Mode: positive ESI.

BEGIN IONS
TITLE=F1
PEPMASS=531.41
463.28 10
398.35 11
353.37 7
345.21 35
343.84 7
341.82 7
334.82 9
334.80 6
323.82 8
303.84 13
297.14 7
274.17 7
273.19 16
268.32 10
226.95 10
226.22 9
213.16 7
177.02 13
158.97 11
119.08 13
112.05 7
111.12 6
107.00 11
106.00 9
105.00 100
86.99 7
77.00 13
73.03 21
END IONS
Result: Tentative composition C30H59O5S+. Retention time: 5.8 min.
Ranked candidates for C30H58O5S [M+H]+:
Didodecyl 3,3'-sulphinylbispropionate, CCCCCCCCCCCCOC(=O)CC[S+]([O-])CCC(=O)OCCCCCCCCCCCC 0.30
CCCCCCCCCCCCOC(=O)CCSCCC(=O)OCCCCCCC(O)CCCCC 0.04
other 0.66

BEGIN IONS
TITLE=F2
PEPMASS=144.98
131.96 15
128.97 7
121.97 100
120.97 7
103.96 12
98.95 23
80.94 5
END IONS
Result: Reads as chromium adduct ion (CrC2H7NO3+). Retention time: 5.2 min.

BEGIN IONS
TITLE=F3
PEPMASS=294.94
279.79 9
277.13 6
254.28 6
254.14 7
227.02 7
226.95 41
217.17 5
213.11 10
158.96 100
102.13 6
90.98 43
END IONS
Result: Reads as salt cluster ion (C4O4F6Na3+). Retention time: 7.5 min.

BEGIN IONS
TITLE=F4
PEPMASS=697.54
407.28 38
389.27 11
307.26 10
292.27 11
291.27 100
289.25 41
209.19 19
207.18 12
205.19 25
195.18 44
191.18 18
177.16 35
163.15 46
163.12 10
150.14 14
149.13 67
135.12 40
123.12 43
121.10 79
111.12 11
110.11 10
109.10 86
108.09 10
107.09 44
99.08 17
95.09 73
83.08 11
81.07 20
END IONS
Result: Tentative composition C44H73O6+. This scan alone may not settle the call. Retention time: 5.4 min.
Ranked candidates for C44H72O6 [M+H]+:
C=C(C)C1CCC2(C(=O)OCCCCCCCC)CCC3(C)C(CCC4C5(C)CCC(OC(=O)CC(C)(C)C(=O)O)C(C)(C)C5CCC43C)C12 0.09
C=C(C)C1CCC2(C(=O)OCCCCCCCCCCC(=O)OC)CCC3(C)C(CCC4C5(C)CCC(OC(C)=O)C(C)(C)C5CCC43C)C12 0.03
other 0.88

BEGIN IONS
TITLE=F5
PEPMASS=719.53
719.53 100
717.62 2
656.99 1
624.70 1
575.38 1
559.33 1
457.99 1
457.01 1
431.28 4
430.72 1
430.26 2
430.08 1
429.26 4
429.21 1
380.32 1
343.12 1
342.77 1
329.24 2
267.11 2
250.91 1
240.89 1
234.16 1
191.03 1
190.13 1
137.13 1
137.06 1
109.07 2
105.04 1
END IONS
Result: Tentative composition C44H72NaO6+. Another ion of the same compound would help confirm this. Retention time: 5.5 min.

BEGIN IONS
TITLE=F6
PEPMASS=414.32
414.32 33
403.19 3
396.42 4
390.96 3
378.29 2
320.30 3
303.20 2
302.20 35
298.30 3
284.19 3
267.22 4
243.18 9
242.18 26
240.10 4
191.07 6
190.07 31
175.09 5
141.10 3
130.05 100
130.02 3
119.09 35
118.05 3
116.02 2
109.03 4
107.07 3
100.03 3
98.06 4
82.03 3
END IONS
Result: Ion C23H44NO5+, likely [M+H]+ of C23H43NO5; structure open. Retention time: 4.9 min.

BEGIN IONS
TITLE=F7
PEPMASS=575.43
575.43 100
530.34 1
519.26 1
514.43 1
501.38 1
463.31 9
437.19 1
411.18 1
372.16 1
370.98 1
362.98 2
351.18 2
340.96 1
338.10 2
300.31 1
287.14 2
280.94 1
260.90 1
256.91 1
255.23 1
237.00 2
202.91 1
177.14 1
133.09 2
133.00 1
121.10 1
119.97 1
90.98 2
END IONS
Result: Tentative composition C33H60NaO6+. This scan alone may not settle the call. Retention time: 6.3 min.

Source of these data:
MS platform: Maxis II HD Bruker q-TOF
Study design: A library of pure natural product standards isolated from various species was analyzed by untargeted LC-MS/MS in positive ion mode to build spectral libraries. of 96-well plates were pooled by column, and blank runs are included.
Run type: standard
Material: pooled natural product standards
Study: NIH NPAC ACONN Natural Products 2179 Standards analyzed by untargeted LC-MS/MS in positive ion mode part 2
Tags: Standards, Natural Products, NIH, Spectral libraries, Pure compounds
